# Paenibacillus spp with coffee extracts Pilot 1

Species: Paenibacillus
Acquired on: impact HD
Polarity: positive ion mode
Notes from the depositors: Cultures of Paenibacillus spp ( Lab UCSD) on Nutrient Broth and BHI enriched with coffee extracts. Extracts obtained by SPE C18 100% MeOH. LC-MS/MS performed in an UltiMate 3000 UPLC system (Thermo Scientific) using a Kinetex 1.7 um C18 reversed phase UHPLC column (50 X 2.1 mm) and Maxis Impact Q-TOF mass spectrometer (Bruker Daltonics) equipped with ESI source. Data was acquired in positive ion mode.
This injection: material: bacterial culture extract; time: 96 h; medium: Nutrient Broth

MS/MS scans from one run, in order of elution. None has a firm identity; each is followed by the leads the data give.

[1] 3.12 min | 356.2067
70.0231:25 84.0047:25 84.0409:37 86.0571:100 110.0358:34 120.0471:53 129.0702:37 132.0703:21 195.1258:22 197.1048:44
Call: Unknown.

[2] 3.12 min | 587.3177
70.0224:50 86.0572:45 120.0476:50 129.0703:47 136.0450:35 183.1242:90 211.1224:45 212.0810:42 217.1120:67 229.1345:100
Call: Unknown.

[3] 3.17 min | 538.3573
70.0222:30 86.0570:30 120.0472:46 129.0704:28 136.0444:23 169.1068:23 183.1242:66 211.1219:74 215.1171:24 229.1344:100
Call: Unknown.

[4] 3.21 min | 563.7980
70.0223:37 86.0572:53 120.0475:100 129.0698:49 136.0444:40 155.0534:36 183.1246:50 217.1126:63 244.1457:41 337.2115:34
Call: Unassigned.

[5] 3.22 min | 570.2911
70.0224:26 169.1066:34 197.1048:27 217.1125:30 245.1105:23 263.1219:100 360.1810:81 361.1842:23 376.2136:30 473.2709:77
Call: Not annotated.

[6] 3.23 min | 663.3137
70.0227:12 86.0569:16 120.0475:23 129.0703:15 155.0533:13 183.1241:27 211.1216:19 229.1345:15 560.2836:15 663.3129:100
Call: Not annotated.

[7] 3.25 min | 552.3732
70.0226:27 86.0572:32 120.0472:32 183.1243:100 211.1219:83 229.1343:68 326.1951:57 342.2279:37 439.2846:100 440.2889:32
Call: Unknown.

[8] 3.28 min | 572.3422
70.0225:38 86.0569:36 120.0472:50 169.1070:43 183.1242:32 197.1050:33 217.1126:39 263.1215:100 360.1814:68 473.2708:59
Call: Unknown.

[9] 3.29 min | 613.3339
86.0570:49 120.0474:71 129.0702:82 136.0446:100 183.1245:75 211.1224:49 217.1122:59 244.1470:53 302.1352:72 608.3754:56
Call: Unknown.

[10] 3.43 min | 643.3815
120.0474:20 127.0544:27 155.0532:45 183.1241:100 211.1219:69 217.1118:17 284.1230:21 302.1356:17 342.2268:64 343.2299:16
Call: By mass alone: 127.0544 C10H7+.

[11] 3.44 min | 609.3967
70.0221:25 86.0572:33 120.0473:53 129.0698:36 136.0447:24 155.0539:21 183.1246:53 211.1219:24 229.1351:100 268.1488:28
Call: Unassigned.

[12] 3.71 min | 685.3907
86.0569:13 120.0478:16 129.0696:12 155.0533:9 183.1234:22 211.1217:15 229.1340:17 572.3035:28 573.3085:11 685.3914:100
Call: Unknown.

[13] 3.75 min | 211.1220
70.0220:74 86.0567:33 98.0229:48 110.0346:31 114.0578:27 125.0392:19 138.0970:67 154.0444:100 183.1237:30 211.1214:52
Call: Unassigned.

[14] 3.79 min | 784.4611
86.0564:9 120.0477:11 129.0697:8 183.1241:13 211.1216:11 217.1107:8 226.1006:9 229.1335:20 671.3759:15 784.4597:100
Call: Unknown.

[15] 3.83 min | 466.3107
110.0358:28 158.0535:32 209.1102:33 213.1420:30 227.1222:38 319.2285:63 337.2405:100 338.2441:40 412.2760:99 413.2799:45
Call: No confident match or formula.

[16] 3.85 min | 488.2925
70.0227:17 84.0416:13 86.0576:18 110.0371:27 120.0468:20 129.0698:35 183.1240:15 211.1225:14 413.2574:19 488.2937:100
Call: Unassigned.

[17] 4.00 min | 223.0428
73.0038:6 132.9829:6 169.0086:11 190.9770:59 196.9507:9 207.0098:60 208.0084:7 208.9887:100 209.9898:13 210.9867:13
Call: Likely inorganic or metal-containing ion. This scan alone may not settle the call.

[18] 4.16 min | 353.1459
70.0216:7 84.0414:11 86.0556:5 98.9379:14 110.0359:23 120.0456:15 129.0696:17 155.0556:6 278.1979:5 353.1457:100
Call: Unassigned.

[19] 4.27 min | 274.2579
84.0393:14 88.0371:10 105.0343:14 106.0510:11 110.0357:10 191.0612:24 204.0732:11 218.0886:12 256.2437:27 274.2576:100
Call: Unassigned.

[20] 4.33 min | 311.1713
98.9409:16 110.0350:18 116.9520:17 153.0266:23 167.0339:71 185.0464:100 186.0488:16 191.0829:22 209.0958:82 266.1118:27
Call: Losses from the precursor: C2H7N to 266.1118.

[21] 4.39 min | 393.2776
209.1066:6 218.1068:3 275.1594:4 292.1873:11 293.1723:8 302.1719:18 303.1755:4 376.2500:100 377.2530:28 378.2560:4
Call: Tentative formulas, best first: C19H41N2O4S+, score 0.31. Losses from the precursor: NH3 to 376.2500.

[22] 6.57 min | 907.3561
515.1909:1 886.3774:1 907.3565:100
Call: Best ion formula, uncertain: C42H60NaO20+. This scan alone may not settle the call.

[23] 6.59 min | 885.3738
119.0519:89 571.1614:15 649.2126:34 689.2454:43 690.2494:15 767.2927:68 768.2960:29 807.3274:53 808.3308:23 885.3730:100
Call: Best ion formula, uncertain: C42H61O20+. This ion alone may not settle the call.

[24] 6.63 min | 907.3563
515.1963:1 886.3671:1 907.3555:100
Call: Best ion formula, uncertain: C42H60NaO20+. This scan alone may not settle the call.

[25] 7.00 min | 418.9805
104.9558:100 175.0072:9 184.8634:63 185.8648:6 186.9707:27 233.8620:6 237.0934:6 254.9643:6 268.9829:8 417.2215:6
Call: Likely inorganic or metal-containing ion.

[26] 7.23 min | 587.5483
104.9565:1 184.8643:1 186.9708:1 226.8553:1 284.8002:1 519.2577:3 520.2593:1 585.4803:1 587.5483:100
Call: Likely inorganic or metal-containing ion. This scan alone may not settle the call.

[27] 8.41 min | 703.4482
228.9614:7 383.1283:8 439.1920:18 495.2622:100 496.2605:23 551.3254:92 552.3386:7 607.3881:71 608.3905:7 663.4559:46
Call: Best ion formula, uncertain: C42H65NaO5P+.
Peaks:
  m/z 663.4559 C42H64O4P+ (loss of HNaO)
  m/z 551.3254 C32H49NaO4P+
  m/z 495.2622 C28H41NaO4P+

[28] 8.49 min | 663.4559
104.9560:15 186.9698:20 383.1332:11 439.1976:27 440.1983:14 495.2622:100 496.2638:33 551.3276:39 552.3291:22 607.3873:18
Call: Best ion formula, uncertain: C42H64O4P+. The call may need more than this one scan.

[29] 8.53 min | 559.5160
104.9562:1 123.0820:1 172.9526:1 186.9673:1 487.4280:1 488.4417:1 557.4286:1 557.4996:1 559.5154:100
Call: Likely inorganic or metal-containing ion. This scan alone may not settle the call.

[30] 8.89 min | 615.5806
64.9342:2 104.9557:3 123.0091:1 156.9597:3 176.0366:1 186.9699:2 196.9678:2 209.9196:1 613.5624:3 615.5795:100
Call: Likely inorganic or metal-containing ion.

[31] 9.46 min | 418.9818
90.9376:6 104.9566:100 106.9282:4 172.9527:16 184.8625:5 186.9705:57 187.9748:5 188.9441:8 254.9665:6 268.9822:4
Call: Likely inorganic or metal-containing ion.

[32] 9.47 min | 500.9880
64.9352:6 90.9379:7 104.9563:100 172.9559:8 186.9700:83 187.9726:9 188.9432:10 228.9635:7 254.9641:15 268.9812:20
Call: Likely inorganic or metal-containing ion.

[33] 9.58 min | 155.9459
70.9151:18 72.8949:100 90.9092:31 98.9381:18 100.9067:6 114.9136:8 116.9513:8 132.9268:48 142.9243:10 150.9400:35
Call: Likely inorganic or metal-containing ion.

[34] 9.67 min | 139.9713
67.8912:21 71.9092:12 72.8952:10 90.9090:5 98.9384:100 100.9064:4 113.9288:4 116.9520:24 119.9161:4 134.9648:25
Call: Likely inorganic or metal-containing ion.
